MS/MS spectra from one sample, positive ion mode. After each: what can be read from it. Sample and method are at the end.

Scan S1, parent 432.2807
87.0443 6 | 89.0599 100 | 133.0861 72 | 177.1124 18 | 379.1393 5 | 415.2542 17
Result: [M+NH4]+ of C18H38O10, probably Nonaethylene glycol, OCCOCCOCCOCCOCCOCCOCCOCCOCCO. Class: Organooxygen compounds. RT 233 s.
Peak assignments: 87.0443: C4H7O2+ | 89.0599: C4H9O2+ (piece *CCOCCO) | 177.1124: C8H17O4+ (piece *CCOCCOCCOCCO) | 415.2542: C18H39O10+ (NH3 lost)
Candidates for C18H38O10 [M+NH4]+, with the chance of each: Nonaethylene glycol, OCCOCCOCCOCCOCCOCCOCCOCCOCCO 0.86 | other 0.14

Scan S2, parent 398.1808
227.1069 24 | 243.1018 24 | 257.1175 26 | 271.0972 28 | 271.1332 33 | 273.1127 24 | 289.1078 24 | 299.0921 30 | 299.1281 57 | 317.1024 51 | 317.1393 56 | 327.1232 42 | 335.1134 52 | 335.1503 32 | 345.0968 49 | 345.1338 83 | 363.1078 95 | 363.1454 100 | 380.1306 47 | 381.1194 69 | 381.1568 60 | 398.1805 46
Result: Likely formula C19H24O8 ([M+NH4]+, ion C19H28NO8+). RT 220 s.
Peak assignments: 257.1175: C16H17O3+ | 271.0972: C16H15O4+ | 271.1332: C17H19O3+ | 273.1127: C16H17O4+ | 289.1078: C16H17O5+ | 299.0921: C17H15O5+ (C2H13NO3 lost) | 299.1281: C18H19O4+ (CH9NO4 lost) | 317.1024: C17H17O6+ (C2H11NO2 lost) | 317.1393: C18H21O5+ (CH7NO3 lost) | 327.1232: C19H19O5+ (H9NO3 lost) | 335.1134: C17H19O7+ (C2H9NO lost) | 335.1503: C18H23O6+ (CH5NO2 lost) | 345.1338: C19H21O6+ (2 H2O + NH3 lost) | 398.1805: C19H28NO8+ precursor

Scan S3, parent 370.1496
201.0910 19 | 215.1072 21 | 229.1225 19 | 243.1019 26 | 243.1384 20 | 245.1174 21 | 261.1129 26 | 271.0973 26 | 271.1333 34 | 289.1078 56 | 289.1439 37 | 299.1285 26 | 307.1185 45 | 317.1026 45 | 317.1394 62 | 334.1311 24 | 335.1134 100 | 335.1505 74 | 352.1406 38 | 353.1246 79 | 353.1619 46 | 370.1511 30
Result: Likely formula C17H20O8 ([M+NH4]+, ion C17H24NO8+). RT 228 s.
Peak assignments: 201.0910: C13H13O2+ | 215.1072: C14H15O2+ | 229.1225: C15H17O2+ | 243.1019: C15H15O3+ | 243.1384: C16H19O2+ | 245.1174: C15H17O3+ | 261.1129: C15H17O4+ | 271.0973: C16H15O4+ (CH9NO4 lost) | 289.1078: C16H17O5+ (CH7NO3 lost) | 307.1185: C16H19O6+ (CH5NO2 lost) | 317.1026: C17H17O6+ (2 H2O + NH3 lost) | 335.1134: C17H19O7+ (H2O + NH3 lost) | 370.1511: C17H24NO8+ precursor

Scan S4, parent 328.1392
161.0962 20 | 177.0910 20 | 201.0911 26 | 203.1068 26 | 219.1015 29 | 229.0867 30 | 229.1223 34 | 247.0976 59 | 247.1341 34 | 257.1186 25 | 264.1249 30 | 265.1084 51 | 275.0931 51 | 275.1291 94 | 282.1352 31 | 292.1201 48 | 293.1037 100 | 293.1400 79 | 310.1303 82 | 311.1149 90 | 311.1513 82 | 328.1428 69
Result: No confident formula. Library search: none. RT 208 s.

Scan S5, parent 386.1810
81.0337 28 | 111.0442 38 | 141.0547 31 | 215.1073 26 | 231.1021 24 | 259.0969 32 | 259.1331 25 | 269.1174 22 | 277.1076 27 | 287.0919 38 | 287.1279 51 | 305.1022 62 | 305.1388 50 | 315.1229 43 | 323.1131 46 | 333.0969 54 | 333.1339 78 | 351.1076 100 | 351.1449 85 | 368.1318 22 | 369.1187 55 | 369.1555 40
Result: Likely formula C18H24O8 ([M+NH4]+, ion C18H28NO8+). RT 214 s.
Peak assignments: 81.0337: C5H5O+ | 111.0442: C6H7O2+ | 141.0547: C7H9O3+ | 259.0969: C15H15O4+ | 259.1331: C16H19O3+ | 269.1174: C17H17O3+ | 277.1076: C15H17O5+ | 287.0919: C16H15O5+ (C2H13NO3 lost) | 287.1279: C17H19O4+ (CH9NO4 lost) | 305.1022: C16H17O6+ (C2H11NO2 lost) | 305.1388: C17H21O5+ (CH7NO3 lost) | 315.1229: C18H19O5+ (H9NO3 lost) | 323.1131: C16H19O7+ (C2H9NO lost) | 333.1339: C18H21O6+ (2 H2O + NH3 lost) | 351.1449: C18H23O7+ (H2O + NH3 lost) | 369.1555: C18H25O8+ (NH3 lost)

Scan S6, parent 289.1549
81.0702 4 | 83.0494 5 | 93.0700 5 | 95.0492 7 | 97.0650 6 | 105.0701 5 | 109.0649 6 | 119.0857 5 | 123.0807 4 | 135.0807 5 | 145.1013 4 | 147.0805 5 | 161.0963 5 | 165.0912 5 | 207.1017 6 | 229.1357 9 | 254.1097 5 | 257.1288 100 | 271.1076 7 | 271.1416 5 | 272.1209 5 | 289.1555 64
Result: [M+H]+ of C16H20N2O3; best candidate, uncertain: COC(=O)c1ccc(C)cc1C1=NC(C)(C(C)C)C(=O)N1. RT 222 s.
Peak assignments: 81.0702: C6H9+ | 83.0494: C5H7O+ | 93.0700: C7H9+ | 95.0492: C6H7O+ | 97.0650: C6H9O+ | 105.0701: C8H9+ | 109.0649: C7H9O+ | 119.0857: C9H11+ | 123.0807: C8H11O+ | 135.0807: C9H11O+ | 147.0805: C10H11O+ | 161.0963: C11H13O+ | 165.0912: C10H13O2+ | 207.1017: C12H15O3+ (C4H6N2 lost) | 257.1288: C15H17N2O2+ (CH4O lost) | 289.1555: C16H21N2O3+ precursor
Candidates for C16H20N2O3 [M+H]+, with the chance of each: COC(=O)c1ccc(C)cc1C1=NC(C)(C(C)C)C(=O)N1 0.61 | Rollipyrrole, C=CC1=C(C)C(=O)NC1(C=C1NC(=O)C(CC)=C1C)OC 0.12 | methyl 5-[2-(1H-indol-3-yl)ethylamino]-5-oxopentanoate, COC(=O)CCCC(=O)NCCc1c[nH]c2ccccc12 0.05 | Imazamethabenz methyl (meta), COC(=O)c1cc(C)ccc1C1=NC(C)(C(C)C)C(=O)N1 0.05 | other 0.17

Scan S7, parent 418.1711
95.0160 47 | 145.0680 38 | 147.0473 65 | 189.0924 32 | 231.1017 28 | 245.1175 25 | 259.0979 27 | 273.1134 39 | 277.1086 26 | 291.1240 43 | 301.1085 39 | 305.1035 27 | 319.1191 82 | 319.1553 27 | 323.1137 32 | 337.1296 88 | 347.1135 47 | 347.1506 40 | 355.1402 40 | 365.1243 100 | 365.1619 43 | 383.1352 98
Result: Likely formula C18H24O10 ([M+NH4]+, ion C18H28NO10+). RT 250 s.

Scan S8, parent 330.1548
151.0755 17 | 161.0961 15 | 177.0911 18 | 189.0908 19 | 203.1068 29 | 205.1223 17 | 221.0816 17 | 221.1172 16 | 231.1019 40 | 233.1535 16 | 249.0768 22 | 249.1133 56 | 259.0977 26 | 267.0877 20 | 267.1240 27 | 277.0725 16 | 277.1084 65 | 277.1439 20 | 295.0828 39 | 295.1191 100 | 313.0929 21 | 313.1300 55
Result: Likely formula C15H20O7 ([M+NH4]+, ion C15H24NO7+). RT 208 s.
Peak assignments: 151.0755: C9H11O2+ | 161.0961: C11H13O+ | 177.0911: C11H13O2+ | 189.0908: C12H13O2+ | 203.1068: C13H15O2+ | 205.1223: C13H17O2+ | 221.0816: C12H13O4+ | 221.1172: C13H17O3+ | 231.1019: C14H15O3+ (CH9NO4 lost) | 249.0768: C13H13O5+ (C2H11NO2 lost) | 249.1133: C14H17O4+ (CH7NO3 lost) | 259.0977: C15H15O4+ (H9NO3 lost) | 267.1240: C14H19O5+ (CH5NO2 lost)

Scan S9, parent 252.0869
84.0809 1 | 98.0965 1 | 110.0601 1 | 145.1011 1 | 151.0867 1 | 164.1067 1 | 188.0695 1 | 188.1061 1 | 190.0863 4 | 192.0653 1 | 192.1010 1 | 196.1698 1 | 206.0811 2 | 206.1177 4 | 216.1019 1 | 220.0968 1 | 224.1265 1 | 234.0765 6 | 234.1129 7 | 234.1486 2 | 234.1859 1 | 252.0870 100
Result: Precursor loses H2O to 234.0765, CH2O2 to 206.0811, C2H4O2 to 192.0653. Small ions: 164.1067 C10H14NO+, 110.0601 C6H8NO+, 98.0965 C6H12N+, 84.0809 C5H10N+. No confident formula. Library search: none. RT 212 s.

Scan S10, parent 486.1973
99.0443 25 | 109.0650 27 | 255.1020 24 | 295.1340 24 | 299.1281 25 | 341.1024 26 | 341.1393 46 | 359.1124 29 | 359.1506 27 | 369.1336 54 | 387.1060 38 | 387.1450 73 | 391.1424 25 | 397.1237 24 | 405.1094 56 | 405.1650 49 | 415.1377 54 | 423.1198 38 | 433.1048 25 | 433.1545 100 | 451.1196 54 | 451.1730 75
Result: Tentative composition C22H32NO11+. This scan alone may not settle the call. RT 232 s.

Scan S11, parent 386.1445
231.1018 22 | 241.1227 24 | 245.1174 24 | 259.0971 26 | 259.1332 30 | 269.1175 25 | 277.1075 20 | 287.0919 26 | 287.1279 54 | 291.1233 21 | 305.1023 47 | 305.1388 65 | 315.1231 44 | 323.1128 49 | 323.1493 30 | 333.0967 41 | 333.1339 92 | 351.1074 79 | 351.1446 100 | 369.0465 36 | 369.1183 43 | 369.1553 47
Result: Likely formula C17H20O9 ([M+NH4]+, ion C17H24NO9+). RT 243 s.
Peak assignments: 231.1018: C14H15O3+ | 241.1227: C16H17O2+ | 245.1174: C15H17O3+ | 259.0971: C15H15O4+ | 259.1332: C16H19O3+ | 277.1075: C15H17O5+ | 287.0919: C16H15O5+ (CH9NO4 lost) | 291.1233: C16H19O5+ (CH5NO4 lost) | 305.1023: C16H17O6+ (CH7NO3 lost) | 323.1128: C16H19O7+ (CH5NO2 lost) | 333.0967: C17H17O7+ (2 H2O + NH3 lost) | 351.1074: C17H19O8+ (H2O + NH3 lost) | 369.1183: C17H21O9+ (NH3 lost)

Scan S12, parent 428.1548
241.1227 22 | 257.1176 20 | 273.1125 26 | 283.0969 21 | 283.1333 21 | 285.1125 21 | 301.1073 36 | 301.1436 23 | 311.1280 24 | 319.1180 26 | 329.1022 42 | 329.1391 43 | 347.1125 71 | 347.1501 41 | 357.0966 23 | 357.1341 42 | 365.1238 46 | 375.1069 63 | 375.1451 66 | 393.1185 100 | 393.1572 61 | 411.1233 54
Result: Likely formula C19H22O10 ([M+NH4]+, ion C19H26NO10+). RT 218 s.
Peak assignments: 241.1227: C16H17O2+ | 257.1176: C16H17O3+ | 273.1125: C16H17O4+ | 283.0969: C17H15O4+ | 283.1333: C18H19O3+ | 285.1125: C17H17O4+ | 301.1073: C17H17O5+ | 301.1436: C18H21O4+ | 319.1180: C17H19O6+ | 329.1022: C18H17O6+ (CH9NO4 lost) | 347.1125: C18H19O7+ (CH7NO3 lost) | 357.0966: C19H17O7+ (H9NO3 lost) | 365.1238: C18H21O8+ (CH5NO2 lost) | 375.1069: C19H19O8+ (2 H2O + NH3 lost) | 393.1185: C19H21O9+ (H2O + NH3 lost)

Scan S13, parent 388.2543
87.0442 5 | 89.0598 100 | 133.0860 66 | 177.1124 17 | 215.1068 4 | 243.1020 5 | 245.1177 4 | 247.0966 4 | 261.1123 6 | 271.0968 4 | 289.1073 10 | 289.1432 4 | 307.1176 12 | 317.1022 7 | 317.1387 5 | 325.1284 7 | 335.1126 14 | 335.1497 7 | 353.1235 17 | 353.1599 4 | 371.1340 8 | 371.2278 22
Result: [M+NH4]+ of C16H34O9; best candidate, uncertain: Octaethylene glycol, OCCOCCOCCOCCOCCOCCOCCOCCO. Class: Organooxygen compounds. RT 217 s.
Peak assignments: 87.0442: C4H7O2+ | 89.0598: C4H9O2+ | 177.1124: C8H17O4+ | 371.2278: C16H35O9+ (NH3 lost)
Candidates for C16H34O9 [M+NH4]+, with the chance of each: Octaethylene glycol, OCCOCCOCCOCCOCCOCCOCCOCCO 0.61 | other 0.39

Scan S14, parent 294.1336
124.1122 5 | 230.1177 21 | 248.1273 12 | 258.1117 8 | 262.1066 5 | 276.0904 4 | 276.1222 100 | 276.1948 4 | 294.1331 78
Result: Likely formula C15H19NO5 ([M+H]+, ion C15H20NO5+). RT 209 s.

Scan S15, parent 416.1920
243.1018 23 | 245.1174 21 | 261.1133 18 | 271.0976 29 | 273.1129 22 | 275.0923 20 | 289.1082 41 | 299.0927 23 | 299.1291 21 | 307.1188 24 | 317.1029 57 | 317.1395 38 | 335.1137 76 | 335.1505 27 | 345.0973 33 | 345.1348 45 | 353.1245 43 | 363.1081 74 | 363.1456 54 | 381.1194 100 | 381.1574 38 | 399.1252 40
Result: Likely formula C19H26O9 ([M+NH4]+, ion C19H30NO9+). RT 207 s.
Peak assignments: 271.0976: C16H15O4+ | 273.1129: C16H17O4+ | 289.1082: C16H17O5+ | 299.0927: C17H15O5+ | 299.1291: C18H19O4+ | 307.1188: C16H19O6+ | 317.1029: C17H17O6+ (C2H13NO3 lost) | 317.1395: C18H21O5+ (CH9NO4 lost) | 335.1137: C17H19O7+ (C2H11NO2 lost) | 353.1245: C17H21O8+ (C2H9NO lost)

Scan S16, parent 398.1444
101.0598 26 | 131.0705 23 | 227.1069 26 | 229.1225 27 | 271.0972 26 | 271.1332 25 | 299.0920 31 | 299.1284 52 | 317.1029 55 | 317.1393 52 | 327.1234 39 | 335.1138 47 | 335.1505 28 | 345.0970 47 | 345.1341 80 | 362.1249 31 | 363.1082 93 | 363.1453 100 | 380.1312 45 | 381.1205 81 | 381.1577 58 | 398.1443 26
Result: Ion formula C18H24NO9+; adduct and structure open. RT 210 s.
Peak assignments: 101.0598: C5H9O2+ | 131.0705: C6H11O3+ | 227.1069: C15H15O2+ | 229.1225: C15H17O2+ | 271.0972: C16H15O4+ | 271.1332: C17H19O3+ | 299.0920: C17H15O5+ (CH9NO4 lost) | 317.1029: C17H17O6+ (CH7NO3 lost) | 335.1138: C17H19O7+ (CH5NO2 lost) | 345.0970: C18H17O7+ (2 H2O + NH3 lost) | 362.1249: C18H20NO7+ (2 H2O lost) | 363.1082: C18H19O8+ (H2O + NH3 lost) | 398.1443: C18H24NO9+ precursor

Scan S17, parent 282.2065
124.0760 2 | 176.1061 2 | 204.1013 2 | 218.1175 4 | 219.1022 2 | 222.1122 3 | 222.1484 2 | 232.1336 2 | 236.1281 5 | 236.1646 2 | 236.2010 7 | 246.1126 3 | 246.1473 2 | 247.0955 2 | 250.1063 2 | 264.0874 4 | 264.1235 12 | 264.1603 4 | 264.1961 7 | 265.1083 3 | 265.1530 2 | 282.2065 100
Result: Tentative composition C16H28NO3+. RT 232 s.

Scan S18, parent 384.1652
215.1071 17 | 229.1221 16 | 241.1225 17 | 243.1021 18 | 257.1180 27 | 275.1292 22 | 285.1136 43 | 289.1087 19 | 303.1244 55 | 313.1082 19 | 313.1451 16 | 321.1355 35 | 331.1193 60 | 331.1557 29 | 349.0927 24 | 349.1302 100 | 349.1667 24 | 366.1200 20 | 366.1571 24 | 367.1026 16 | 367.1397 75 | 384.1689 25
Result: Likely formula C18H22O8 ([M+NH4]+, ion C18H26NO8+). RT 227 s.

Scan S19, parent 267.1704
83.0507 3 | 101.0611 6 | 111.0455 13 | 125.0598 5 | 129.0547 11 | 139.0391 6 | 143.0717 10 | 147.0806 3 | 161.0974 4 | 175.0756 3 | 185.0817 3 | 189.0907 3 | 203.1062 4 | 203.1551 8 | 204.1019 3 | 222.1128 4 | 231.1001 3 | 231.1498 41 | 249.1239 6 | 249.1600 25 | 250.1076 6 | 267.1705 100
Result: Likely formula C14H22N2O3 ([M+H]+, ion C14H23N2O3+). RT 217 s.
Peak assignments: 125.0598: C7H9O2+ | 129.0547: C6H9O3+ | 139.0391: C7H7O3+ | 147.0806: C10H11O+ | 175.0756: C11H11O2+ (C3H12N2O lost) | 189.0907: C12H13O2+ (C2H10N2O lost) | 203.1062: C13H15O2+ (CH8N2O lost) | 203.1551: C13H19N2+ (CH2O2 + H2O lost) | 204.1019: C12H14NO2+ (C2H9NO lost) | 222.1128: C12H16NO3+ (C2H7N lost) | 231.1498: C14H19N2O+ (2 H2O lost) | 249.1600: C14H21N2O2+ (H2O lost) | 267.1705: C14H23N2O3+ precursor

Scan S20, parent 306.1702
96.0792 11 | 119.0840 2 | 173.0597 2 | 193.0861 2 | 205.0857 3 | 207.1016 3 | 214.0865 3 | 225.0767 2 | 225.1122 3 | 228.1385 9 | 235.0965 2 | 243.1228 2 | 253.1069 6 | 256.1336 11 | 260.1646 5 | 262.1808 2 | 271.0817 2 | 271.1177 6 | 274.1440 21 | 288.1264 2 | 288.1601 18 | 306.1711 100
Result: Likely formula C17H23NO4 ([M+H]+, ion C17H24NO4+). RT 223 s.
Peak assignments: 173.0597: C11H9O2+ | 193.0861: C11H13O3+ | 205.0857: C12H13O3+ | 207.1016: C12H15O3+ (C5H9NO lost) | 225.1122: C12H17O4+ (C5H7N lost) | 228.1385: C15H18NO+ (C2H6O3 lost) | 235.0965: C13H15O4+ (C4H9N lost) | 256.1336: C16H18NO2+ (CH6O2 lost) | 260.1646: C16H22NO2+ (CH2O2 lost) | 262.1808: C16H24NO2+ (CO2 lost) | 274.1440: C16H20NO3+ (CH4O lost) | 288.1601: C17H22NO3+ (H2O lost) | 306.1711: C17H24NO4+ precursor

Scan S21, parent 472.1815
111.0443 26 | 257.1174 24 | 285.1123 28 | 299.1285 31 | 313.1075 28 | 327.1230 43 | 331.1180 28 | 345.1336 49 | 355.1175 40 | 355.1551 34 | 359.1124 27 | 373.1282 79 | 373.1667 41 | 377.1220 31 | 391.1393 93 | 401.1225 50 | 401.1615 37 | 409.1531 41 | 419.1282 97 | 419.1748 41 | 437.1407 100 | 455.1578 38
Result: Likely formula C21H26O11 ([M+NH4]+, ion C21H30NO11+). RT 248 s.
Peak assignments: 111.0443: C6H7O2+ | 257.1174: C16H17O3+ | 299.1285: C18H19O4+ | 313.1075: C18H17O5+ | 327.1230: C19H19O5+ | 331.1180: C18H19O6+ | 345.1336: C19H21O6+ | 355.1175: C20H19O6+ | 359.1124: C19H19O7+ | 373.1282: C20H21O7+ (CH9NO4 lost) | 391.1393: C20H23O8+ (CH7NO3 lost) | 401.1225: C21H21O8+ (H9NO3 lost)

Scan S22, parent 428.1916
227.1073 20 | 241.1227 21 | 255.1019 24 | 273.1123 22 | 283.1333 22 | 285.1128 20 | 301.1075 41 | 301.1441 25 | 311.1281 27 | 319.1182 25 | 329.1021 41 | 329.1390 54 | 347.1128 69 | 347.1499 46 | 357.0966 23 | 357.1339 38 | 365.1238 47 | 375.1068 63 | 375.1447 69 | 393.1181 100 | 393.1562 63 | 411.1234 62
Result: Likely formula C20H26O9 ([M+NH4]+, ion C20H30NO9+). RT 223 s.
Peak assignments: 227.1073: C15H15O2+ | 283.1333: C18H19O3+ | 285.1128: C17H17O4+ | 301.1075: C17H17O5+ | 301.1441: C18H21O4+ | 311.1281: C19H19O4+ | 319.1182: C17H19O6+ | 329.1021: C18H17O6+ (C2H13NO3 lost) | 329.1390: C19H21O5+ (CH9NO4 lost) | 347.1128: C18H19O7+ (C2H11NO2 lost) | 347.1499: C19H23O6+ (CH7NO3 lost) | 357.1339: C20H21O6+ (H9NO3 lost) | 365.1238: C18H21O8+ (C2H9NO lost) | 375.1447: C20H23O7+ (2 H2O + NH3 lost)

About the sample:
Source given for the study: environmental samples
Acquired on: Q Exactive
Study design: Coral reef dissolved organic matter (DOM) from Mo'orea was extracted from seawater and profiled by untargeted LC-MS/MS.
Material: seawater DOM (PPL extract)
Setting: coral reef, Mo'orea
Method: Q Exactive LC-MS/MS, PPL extract
Title: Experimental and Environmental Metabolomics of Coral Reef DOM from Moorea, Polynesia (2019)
